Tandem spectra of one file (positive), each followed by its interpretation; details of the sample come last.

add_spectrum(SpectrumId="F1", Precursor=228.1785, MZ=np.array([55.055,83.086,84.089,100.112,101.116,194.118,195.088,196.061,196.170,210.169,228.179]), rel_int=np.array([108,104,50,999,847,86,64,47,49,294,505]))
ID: Precursor loses H2O to 210.169. By mass alone: 100.112 C6H14N+, 83.086 C6H11+, 55.055 C4H7+.

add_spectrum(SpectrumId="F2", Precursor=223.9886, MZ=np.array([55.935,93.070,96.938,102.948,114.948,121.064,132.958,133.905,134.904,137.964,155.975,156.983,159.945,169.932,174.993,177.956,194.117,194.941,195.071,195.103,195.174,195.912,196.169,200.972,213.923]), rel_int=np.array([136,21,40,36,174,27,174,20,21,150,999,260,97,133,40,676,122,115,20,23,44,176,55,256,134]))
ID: Reads as inorganic or metal-containing ion. Estimated probability 0.80.

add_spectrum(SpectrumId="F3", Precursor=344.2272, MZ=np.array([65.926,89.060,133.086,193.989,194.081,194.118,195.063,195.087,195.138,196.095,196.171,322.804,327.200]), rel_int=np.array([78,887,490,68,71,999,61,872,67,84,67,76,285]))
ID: Tentative composition C14H34NO8+. Much of the strong signal is not assigned to this ion.
